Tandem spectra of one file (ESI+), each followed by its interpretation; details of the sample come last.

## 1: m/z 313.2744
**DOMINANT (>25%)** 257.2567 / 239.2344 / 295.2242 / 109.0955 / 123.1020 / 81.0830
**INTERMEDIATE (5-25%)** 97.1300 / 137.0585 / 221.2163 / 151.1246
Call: The ion is C19H37O3+. This scan alone may not settle the call. Much of the strong signal is not assigned to this ion. It comes off at 26.0 min.

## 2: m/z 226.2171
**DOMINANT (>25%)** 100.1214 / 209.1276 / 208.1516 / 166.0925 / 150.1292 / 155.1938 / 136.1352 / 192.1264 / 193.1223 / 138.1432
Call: Ion formula probably C14H28NO+. This scan alone may not settle the call. Much of the strong signal is not assigned to this ion. It comes off at 25.7 min.

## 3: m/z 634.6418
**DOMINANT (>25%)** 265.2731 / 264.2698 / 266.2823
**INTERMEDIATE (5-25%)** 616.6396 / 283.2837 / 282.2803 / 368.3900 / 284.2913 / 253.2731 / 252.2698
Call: The ion is C42H82NO2+. The selected precursor is its M+2 isotope peak. It comes off at 25.5 min.

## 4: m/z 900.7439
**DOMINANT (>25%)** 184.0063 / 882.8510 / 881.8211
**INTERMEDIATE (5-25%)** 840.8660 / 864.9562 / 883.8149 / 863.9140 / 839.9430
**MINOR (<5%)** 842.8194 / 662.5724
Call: Ion formula probably C52H103NO8P+. This scan alone may not settle the call. It comes off at 25.8 min.

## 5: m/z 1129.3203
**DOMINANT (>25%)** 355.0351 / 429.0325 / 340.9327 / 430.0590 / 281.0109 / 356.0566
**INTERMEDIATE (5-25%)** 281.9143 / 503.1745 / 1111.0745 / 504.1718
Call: Reads as siloxane background ion. This scan alone may not settle the call. Estimated probability 0.93. It comes off at 25.6 min.

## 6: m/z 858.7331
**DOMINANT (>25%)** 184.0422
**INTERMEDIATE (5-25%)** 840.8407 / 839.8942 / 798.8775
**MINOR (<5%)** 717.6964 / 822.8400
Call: Ion formula probably C50H101NO7P+. This scan alone may not settle the call. It comes off at 25.6 min.

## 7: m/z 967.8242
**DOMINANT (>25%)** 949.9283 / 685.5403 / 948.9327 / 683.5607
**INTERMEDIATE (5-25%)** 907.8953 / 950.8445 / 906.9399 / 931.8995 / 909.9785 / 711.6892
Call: Ion formula probably C57H112N2O7P+. This scan alone may not settle the call. It comes off at 25.8 min.

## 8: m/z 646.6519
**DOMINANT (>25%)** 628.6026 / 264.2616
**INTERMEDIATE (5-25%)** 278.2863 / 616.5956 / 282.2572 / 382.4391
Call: Ion formula probably C43H84NO2+. This scan alone may not settle the call. Much of the strong signal is not assigned to this ion. It comes off at 25.8 min.

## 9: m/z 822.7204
**DOMINANT (>25%)** 642.6410 [C40H84NO4+] / 264.2217 / 660.6913
**INTERMEDIATE (5-25%)** 644.7100 [C45H90N+] / 292.2754 / 804.7733
**MINOR (<5%)** 630.6867 / 396.4685
Call: Likely formula C50H97NO8 ([M+H-H2O]+, ion C50H96NO7+). This scan alone may not settle the call. Estimated probability 0.92. It comes off at 25.4 min.

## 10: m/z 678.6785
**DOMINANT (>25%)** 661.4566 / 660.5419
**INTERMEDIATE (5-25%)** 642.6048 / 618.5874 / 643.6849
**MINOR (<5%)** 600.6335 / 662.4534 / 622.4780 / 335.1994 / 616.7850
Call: Ion formula probably C44H88NO3+. This scan alone may not settle the call. Much of the strong signal is not assigned to this ion. It comes off at 26.2 min.

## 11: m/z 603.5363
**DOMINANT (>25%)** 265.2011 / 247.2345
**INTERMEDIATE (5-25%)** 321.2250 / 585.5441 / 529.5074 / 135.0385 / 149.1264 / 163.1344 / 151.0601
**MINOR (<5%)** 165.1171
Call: Ion formula probably C39H71O4+. Much of the strong signal is not assigned to this ion. It comes off at 25.6 min.

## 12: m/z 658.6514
**DOMINANT (>25%)** 640.6510 / 264.2822
**INTERMEDIATE (5-25%)** 628.6389 [C43H82NO+ loss of CH2O] / 292.3097 / 282.3503
**MINOR (<5%)** 394.4063 [C26H52NO+]
Call: The ion is C44H84NO2+. Likely class: Sphingolipids. This scan alone may not settle the call. Estimated probability 0.98. It comes off at 25.4 min.

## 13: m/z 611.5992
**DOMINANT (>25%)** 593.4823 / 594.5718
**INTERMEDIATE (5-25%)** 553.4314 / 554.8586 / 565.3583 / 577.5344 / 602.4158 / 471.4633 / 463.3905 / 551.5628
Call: Ion formula probably C39H79O4+. This scan alone may not settle the call. It comes off at 26.0 min.

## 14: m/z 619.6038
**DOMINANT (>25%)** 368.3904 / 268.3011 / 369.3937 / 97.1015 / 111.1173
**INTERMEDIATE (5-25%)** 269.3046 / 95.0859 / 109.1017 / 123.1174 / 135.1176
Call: Fragments with one fitting formula: 135.1176 C10H15+, 123.1174 C9H15+, 111.1173 C8H15+, 109.1017 C8H13+, 97.1015 C7H13+, 95.0859 C7H11+. No confident formula. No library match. It comes off at 26.1 min.

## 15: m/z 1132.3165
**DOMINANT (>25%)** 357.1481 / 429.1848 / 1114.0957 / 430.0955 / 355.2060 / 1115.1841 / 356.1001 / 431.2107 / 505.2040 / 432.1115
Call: Reads as siloxane background ion. This scan alone may not settle the call. Estimated probability 0.93. It comes off at 25.6 min.

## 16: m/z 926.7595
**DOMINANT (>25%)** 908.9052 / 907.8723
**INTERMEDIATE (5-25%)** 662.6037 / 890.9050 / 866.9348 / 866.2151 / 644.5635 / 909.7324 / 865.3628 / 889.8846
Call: Ion formula probably C54H105NO8P+. This ion alone may not settle the call. Much of the strong signal is not assigned to this ion. It comes off at 25.8 min.

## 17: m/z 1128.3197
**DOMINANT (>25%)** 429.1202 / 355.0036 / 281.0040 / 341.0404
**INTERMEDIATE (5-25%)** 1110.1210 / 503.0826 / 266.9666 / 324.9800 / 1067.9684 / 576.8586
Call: Reads as siloxane background ion. This scan alone may not settle the call. Estimated probability 0.93. It comes off at 25.6 min.

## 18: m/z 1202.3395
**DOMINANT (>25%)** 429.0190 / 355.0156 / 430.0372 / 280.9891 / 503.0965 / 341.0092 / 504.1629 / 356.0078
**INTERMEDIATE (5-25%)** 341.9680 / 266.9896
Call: Reads as siloxane background ion. This scan alone may not settle the call. Estimated probability 0.93. It comes off at 25.9 min.

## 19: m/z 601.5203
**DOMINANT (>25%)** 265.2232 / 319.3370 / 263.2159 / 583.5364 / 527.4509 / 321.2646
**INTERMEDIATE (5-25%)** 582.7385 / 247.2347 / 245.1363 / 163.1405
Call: Ion formula probably C39H69O4+. This scan alone may not settle the call. Much of the strong signal is not assigned to this ion. It comes off at 25.4 min.

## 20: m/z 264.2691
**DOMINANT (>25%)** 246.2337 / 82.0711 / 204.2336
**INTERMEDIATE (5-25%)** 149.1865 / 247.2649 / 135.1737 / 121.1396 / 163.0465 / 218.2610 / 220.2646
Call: Ion formula probably C18H34N+. This ion alone may not settle the call. Much of the strong signal is not assigned to this ion. It comes off at 25.5 min.

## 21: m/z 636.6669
**DOMINANT (>25%)** 268.3011 [C18H38N+] / 618.6575 [C42H84NO+ loss of H2O] / 368.3904 [C24H50NO+]
**INTERMEDIATE (5-25%)** 286.3119 [C18H40NO+]
**MINOR (<5%)** 97.1016
Call: Tentatively N-[(2S,3R)-3-hydroxyoctadecan-2-yl]tetracosanamide, CCCCCCCCCCCCCCCCCCCCCCCC(=O)NC(C)C(O)CCCCCCCCCCCCCCC or a related isomer (C42H85NO2, [M+H]+). Estimated probability 0.53. It comes off at 26.1 min.
Structure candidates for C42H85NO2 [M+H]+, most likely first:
N-[(2S,3R)-3-hydroxyoctadecan-2-yl]tetracosanamide, CCCCCCCCCCCCCCCCCCCCCCCC(=O)NC(C)C(O)CCCCCCCCCCCCCCC 53%
N-(1-hydroxyoctadecan-2-yl)tetracosanamide, CCCCCCCCCCCCCCCCCCCCCCCC(=O)NC(CO)CCCCCCCCCCCCCCCC 5%
other 42%

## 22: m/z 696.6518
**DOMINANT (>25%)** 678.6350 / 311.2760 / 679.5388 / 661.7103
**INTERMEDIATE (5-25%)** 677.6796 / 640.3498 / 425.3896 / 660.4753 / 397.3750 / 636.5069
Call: The ion is C43H86NO5+. It comes off at 26.1 min.

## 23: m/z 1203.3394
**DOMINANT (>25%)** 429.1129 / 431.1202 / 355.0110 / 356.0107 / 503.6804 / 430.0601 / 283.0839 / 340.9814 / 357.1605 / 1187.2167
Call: Reads as siloxane background ion. This scan alone may not settle the call. Estimated probability 0.93. It comes off at 25.9 min.

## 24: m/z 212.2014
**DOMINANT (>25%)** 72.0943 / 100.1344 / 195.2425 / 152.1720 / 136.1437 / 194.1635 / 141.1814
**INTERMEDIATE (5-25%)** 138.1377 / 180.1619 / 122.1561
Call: Ion formula probably C13H26NO+. Much of the strong signal is not assigned to this ion. It comes off at 25.5 min.

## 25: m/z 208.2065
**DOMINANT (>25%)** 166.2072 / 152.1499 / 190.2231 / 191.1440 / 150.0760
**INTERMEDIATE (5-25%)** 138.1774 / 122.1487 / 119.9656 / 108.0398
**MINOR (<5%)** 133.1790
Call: Ion formula probably C14H26N+. Much of the strong signal is not assigned to this ion. It comes off at 26.3 min.

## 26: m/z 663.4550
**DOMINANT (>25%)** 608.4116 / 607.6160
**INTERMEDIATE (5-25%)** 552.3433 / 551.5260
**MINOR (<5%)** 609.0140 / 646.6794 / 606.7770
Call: The ion is C42H64O4P+. This scan alone may not settle the call. It comes off at 25.5 min.

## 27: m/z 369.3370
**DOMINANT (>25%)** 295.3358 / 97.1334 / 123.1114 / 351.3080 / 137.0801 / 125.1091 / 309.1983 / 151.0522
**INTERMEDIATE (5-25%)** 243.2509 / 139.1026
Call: Ion formula probably C23H45O3+. Much of the strong signal is not assigned to this ion. It comes off at 26.0 min.

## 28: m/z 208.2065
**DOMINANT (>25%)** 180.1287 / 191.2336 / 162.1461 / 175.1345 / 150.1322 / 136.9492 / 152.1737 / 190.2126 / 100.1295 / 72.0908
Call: Ion formula probably C14H26N+. Much of the strong signal is not assigned to this ion. It comes off at 25.7 min.

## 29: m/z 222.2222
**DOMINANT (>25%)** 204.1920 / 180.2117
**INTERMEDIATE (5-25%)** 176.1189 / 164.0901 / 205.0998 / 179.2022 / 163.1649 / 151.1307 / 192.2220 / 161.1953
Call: Ion formula probably C15H28N+. Much of the strong signal is not assigned to this ion. It comes off at 26.3 min.

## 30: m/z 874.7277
**DOMINANT (>25%)** 184.0146
**INTERMEDIATE (5-25%)** 856.7914 / 689.7574 [C48H97O+] / 855.8538
**MINOR (<5%)** 857.8879
Call: Tentatively the lipid PC 42:0 (C50H101NO8P, [M]+). Estimated probability 0.51. It comes off at 26.0 min.

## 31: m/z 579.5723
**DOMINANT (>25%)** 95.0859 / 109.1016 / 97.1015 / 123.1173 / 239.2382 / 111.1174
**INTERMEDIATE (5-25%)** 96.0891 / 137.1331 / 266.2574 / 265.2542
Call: Candidate ion formulas, none certain: C38H75O3+ 0.58. The first would be C38H74O3 as [M+H]+. Assuming C38H75O3+: assigned ions: 265.2542 C18H33O+, 239.2382 C16H31O+, 137.1331 C10H17+, 123.1173 C9H15+, 111.1174 C8H15+, 109.1016 C8H13+, 97.1015 C7H13+, 95.0859 C7H11+. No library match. It comes off at 25.7 min.

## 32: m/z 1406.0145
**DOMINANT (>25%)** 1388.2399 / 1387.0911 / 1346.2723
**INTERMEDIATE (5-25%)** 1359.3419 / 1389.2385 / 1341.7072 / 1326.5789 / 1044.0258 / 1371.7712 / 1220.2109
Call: Ion formula probably C77H147O17P2+. This ion alone may not settle the call. Much of the strong signal is not assigned to this ion. It comes off at 25.8 min.

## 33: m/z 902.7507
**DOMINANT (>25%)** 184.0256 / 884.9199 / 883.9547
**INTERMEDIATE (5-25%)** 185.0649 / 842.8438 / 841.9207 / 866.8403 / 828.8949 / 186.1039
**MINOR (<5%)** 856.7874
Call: Ion formula probably C52H103NO8P+. The selected precursor is its M+2 isotope peak. It comes off at 26.0 min.

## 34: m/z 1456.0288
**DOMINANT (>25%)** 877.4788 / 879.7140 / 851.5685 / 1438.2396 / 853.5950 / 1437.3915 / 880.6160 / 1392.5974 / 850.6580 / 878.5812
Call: Ion formula probably C81H149O17P2+. This ion alone may not settle the call. Much of the strong signal is not assigned to this ion. It comes off at 25.4 min.

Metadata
Species: Homo sapiens
Acquired on: LTQ Orbitrap Velos
Material: cells
Strain: HEK293T-ACE2
Treatment: mock infection
Time: 24 h
Title: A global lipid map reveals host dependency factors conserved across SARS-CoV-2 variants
